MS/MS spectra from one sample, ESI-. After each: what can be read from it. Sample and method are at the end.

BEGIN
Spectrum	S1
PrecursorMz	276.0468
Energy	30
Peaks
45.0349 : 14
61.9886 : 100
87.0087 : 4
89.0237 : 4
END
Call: Tentative formulas, best first: C6H15NO9P- (score 0.27, explains 90%); C11H9F3NO4- (score 0.16, explains 92%); C12H10N3O3S- (score 0.15, explains 100%). By mass alone: 45.0349 C2H5O-. The spectrum may be mixed. Retention time: 1.0 min.

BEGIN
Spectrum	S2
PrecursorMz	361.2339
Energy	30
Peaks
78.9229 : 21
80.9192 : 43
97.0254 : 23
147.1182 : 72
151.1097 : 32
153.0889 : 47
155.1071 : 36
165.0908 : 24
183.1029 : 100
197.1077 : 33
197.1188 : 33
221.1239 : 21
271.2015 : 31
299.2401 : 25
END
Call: Ion formula C22H33O4-; adduct and structure open. This scan alone may not settle the call. Retention time: 1.0 min.
Peak formulas, by exact mass: 299.2401 C21H31O- (loss of CH2O3) | 197.1188 C11H17O3- | 183.1029 C10H15O3- | 165.0908 C10H13O2- | 155.1071 C9H15O2- | 147.1182 C11H15-

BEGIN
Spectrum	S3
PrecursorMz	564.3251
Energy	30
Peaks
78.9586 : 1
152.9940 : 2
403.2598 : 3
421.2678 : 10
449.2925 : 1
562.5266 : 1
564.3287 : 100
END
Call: Likely formula C27H52NO9P ([M-H]-, ion C27H51NO9P-). Retention time: 1.0 min.

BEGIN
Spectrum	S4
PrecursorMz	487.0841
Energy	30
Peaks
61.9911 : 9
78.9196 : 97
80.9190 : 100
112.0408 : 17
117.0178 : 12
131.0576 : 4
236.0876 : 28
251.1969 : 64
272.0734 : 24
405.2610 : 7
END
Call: Likely inorganic or metal-containing ion. The spectrum may be mixed. Retention time: 1.0 min.

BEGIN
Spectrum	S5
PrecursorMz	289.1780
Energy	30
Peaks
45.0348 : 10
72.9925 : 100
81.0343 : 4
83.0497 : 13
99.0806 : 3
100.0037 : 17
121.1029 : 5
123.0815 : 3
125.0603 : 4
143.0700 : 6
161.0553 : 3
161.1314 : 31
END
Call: Ion formula C18H25O3-; adduct and structure open. This scan alone may not settle the call. Retention time: 1.0 min.
Peak formulas, by exact mass: 161.1314 C12H17- | 143.0700 C7H11O3- | 125.0603 C7H9O2- | 121.1029 C9H13- | 83.0497 C5H7O- | 81.0343 C5H5O- | 72.9925 C2HO3- | 45.0348 C2H5O-

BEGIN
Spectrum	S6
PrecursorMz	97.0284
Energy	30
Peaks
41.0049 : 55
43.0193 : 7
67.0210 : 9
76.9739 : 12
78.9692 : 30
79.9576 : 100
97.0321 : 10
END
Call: Best ion formula, uncertain: C5H5O2-. Some main peaks are unassigned, so the spectrum may be mixed. Retention time: 1.1 min.

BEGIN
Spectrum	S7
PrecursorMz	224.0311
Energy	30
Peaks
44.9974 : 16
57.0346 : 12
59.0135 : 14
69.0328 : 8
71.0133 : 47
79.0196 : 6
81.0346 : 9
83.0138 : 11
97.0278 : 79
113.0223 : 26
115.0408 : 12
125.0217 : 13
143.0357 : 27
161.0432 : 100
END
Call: Likely formula C7H11NO5 ([M+Cl]-, ion C7H11ClNO5-). Retention time: 1.1 min.
Peak formulas, by exact mass: 143.0357 C6H7O4- (loss of CH4ClNO) | 115.0408 C5H7O3- | 97.0278 C5H5O2- | 83.0138 C4H3O2- | 81.0346 C5H5O- | 79.0196 C5H3O- | 71.0133 C3H3O2- | 69.0328 C4H5O- | 59.0135 C2H3O2- | 57.0346 C3H5O- | 44.9974 CHO2-
Candidates for C7H11NO5 [M+Cl]-, with the chance of each: N#CC1(O)CC(O)C(O)C(O)C1O (in silico), p=0.16 | other, p=0.84

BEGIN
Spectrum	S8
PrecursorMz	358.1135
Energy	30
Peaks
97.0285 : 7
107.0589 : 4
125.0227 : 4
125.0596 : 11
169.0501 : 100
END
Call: Tentative formulas, best first: C15H20NO9- (score 0.75, explains 100%); C16H24NO4S2- (score 0.09, explains 100%). If right, neutral C15H21NO9, [M-H]-. Assuming C15H20NO9-: main product ions: 169.0501 C8H9O4-, 125.0596 C7H9O2-, 125.0227 C6H5O3-, 97.0285 C5H5O2-. Retention time: 1.1 min.

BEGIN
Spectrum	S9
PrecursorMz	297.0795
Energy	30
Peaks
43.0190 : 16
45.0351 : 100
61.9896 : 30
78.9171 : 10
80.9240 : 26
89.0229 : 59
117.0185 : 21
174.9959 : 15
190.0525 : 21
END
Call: Precursor loses C6H12O6 to 117.0185. By mass alone: 89.0229 C3H5O3-, 45.0351 C2H5O-, 43.0190 C2H3O-. Commonly read as 89.0229 (lactate), though other structures fit. Retention time: 1.1 min.

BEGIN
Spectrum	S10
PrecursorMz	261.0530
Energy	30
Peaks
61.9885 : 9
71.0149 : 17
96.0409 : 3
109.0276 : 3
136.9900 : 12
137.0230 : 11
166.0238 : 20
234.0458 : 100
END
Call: Tentative formulas, best first: C9H13N2O5S- (score 0.22, explains 75%). By mass alone: 71.0149 C3H3O2-. Retention time: 1.1 min.

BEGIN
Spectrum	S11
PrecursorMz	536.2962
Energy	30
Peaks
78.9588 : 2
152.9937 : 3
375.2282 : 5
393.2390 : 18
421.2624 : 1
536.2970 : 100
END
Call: Likely formula C25H48NO9P ([M-H]-, ion C25H47NO9P-). Retention time: 1.1 min.
Peak formulas, by exact mass: 536.2970 precursor | 421.2624 C24H37O6- | 393.2390 C19H38O6P- | 375.2282 C19H36O5P- | 152.9937 C3H6O5P- | 78.9588 O3P-

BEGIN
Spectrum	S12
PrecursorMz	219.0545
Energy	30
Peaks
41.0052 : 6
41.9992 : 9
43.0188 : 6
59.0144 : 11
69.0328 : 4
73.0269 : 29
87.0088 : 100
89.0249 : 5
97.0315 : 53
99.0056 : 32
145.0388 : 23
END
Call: By mass alone: 87.0088 C3H3O3-, 59.0144 C2H3O2-, 43.0188 C2H3O-. Retention time: 1.2 min.

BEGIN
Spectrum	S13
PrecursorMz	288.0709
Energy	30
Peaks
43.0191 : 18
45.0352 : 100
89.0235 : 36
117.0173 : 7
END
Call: Best ion formula, uncertain: C11H14NO8-. Retention time: 1.2 min.
Peak formulas, by exact mass: 117.0173 C4H5O4- | 89.0235 C3H5O3- | 45.0352 C2H5O- | 43.0191 C2H3O-

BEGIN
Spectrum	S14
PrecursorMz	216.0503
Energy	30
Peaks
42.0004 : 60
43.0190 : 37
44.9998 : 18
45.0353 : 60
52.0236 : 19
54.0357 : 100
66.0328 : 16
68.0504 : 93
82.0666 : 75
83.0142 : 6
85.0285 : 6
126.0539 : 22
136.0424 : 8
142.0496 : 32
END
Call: Tentative formulas, best first: C8H10NO6- (score 0.92, explains 70%). Assuming C8H10NO6-: peaks explained: 142.0496 C6H8NO3-, 85.0285 C4H5O2-, 83.0142 C4H3O2-, 82.0666 C5H8N-, 68.0504 C4H6N-, 54.0357 C3H4N-, 45.0353 C2H5O-, 44.9998 CHO2-, 43.0190 C2H3O-. Precursor loses C2H2O3 to 142.0496. The spectrum may be mixed. Retention time: 1.2 min.

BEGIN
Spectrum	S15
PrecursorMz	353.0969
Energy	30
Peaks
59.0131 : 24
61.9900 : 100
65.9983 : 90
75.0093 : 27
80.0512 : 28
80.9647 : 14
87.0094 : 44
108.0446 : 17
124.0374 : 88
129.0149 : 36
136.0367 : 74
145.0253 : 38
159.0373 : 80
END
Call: By mass alone: 87.0094 C3H3O3-, 80.0512 C5H6N-, 75.0093 C2H3O3-, 59.0131 C2H3O2-. The spectrum may be mixed. Retention time: 1.2 min.

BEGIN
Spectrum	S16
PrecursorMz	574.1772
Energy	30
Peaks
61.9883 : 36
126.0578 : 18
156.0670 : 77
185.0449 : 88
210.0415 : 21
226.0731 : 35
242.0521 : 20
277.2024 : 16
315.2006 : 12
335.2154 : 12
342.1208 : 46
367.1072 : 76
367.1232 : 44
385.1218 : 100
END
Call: Unknown. Retention time: 1.2 min.

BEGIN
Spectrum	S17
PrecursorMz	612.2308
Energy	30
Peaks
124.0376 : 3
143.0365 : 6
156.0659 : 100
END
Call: Tentative formulas, best first: C28H38NO14- (score 0.30, explains 100%). Retention time: 1.2 min.

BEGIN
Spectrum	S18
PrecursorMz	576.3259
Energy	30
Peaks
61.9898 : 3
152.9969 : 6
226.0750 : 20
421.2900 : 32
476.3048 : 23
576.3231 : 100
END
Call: No annotation. The spectrum may be mixed. Retention time: 1.2 min.

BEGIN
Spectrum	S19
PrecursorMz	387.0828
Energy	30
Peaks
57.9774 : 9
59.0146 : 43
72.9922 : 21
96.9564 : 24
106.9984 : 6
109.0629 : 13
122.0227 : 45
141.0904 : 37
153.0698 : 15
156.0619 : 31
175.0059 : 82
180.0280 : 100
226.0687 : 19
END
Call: Tentative formulas, best first: C15H19N2O8S- (score 0.13, explains 93%). By mass alone: 72.9922 C2HO3-, 59.0146 C2H3O2-. Retention time: 1.2 min.

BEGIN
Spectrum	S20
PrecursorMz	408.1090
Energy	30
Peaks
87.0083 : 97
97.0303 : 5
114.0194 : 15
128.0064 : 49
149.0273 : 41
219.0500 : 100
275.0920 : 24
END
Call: Tentative formulas, best first: C14H22N3O9S- (score 0.12, explains 100%). By mass alone: 114.0194 C4H4NO3-, 87.0083 C3H3O3-. Retention time: 1.2 min.

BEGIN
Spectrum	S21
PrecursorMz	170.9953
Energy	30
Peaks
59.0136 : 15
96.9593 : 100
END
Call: Best ion formula, uncertain: C3H7O6S-. The spectrum may be mixed. Retention time: 1.2 min.
Peak formulas, by exact mass: 96.9593 HO4S- (loss of C3H6O2) | 59.0136 C2H3O2-

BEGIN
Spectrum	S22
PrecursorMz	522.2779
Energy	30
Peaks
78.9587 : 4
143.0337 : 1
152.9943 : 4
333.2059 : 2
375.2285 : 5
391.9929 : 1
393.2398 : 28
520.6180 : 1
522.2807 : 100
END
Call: Tentative formulas, best first: C24H46NO7P2- (score 0.18, explains 89%). Precursor loses C5H7NO3 to 393.2398. Retention time: 1.2 min.

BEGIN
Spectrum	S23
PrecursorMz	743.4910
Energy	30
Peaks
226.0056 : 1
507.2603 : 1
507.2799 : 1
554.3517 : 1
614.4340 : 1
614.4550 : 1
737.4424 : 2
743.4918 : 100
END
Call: Ion formula C40H72O10P-; adduct and structure open. This scan alone may not settle the call. Retention time: 1.2 min.

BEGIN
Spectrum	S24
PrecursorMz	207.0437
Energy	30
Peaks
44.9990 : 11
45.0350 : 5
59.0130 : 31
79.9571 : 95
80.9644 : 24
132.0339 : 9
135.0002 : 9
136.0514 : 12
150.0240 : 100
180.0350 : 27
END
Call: Likely formula C6H12N2O4S ([M-H]-, ion C6H11N2O4S-). Retention time: 1.2 min.
Peak formulas, by exact mass: 180.0350 C5H10NO4S- (loss of HCN) | 150.0240 C4H8NO3S- (loss of C2H3NO) | 80.9644 HO3S- | 59.0130 C2H3O2- | 45.0350 C2H5O- | 44.9990 CHO2-

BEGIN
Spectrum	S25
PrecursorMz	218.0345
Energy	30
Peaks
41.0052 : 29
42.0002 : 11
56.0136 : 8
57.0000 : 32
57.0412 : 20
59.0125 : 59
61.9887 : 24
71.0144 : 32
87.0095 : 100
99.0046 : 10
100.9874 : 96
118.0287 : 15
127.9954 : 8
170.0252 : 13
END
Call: By mass alone: 87.0095 C3H3O3-, 71.0144 C3H3O2-, 59.0125 C2H3O2-, 57.0000 C2HO2-, 56.0136 C2H2NO-. Retention time: 1.2 min.

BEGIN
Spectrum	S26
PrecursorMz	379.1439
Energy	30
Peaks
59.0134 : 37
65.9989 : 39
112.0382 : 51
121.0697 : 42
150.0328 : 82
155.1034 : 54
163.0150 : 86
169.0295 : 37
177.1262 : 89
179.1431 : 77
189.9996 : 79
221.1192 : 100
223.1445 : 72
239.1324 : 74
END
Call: By mass alone: 59.0134 C2H3O2-. The spectrum may be mixed. Retention time: 1.2 min.

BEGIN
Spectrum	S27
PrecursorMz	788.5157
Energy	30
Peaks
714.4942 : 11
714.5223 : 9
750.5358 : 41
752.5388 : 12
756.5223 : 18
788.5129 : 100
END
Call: Precursor loses HCl to 752.5388, C2H2O3 to 714.5223. Retention time: 1.3 min.

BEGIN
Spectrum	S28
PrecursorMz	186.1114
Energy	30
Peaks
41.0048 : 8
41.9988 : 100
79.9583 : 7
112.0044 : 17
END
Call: Best ion formula, uncertain: C9H16NO3-. The spectrum may be mixed. Retention time: 1.3 min.
Peak formulas, by exact mass: 41.9988 CNO- | 41.0048 C2HO-
Candidates for C9H17NO3 [M-H]-, with the chance of each: Pivagabine, CC(C)(C)C(=O)NCCCC(=O)O, p=0.43 | other, p=0.57

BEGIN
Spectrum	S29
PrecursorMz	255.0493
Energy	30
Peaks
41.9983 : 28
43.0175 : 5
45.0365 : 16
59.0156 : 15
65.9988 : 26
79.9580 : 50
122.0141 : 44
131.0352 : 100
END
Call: By mass alone: 59.0156 C2H3O2-, 43.0175 C2H3O-. The spectrum may be mixed. Retention time: 1.3 min.

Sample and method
Instrument: ABI Sciex 6600 TripleTOF
Method: HILIC, negative mode
Run type: pooled QC
Sample: material: Holobiont; chromatography: HILIC; ACQUITY UPLC BEH Amide (100 x 2.1mm,1.7um); sample source: holobiont
Project: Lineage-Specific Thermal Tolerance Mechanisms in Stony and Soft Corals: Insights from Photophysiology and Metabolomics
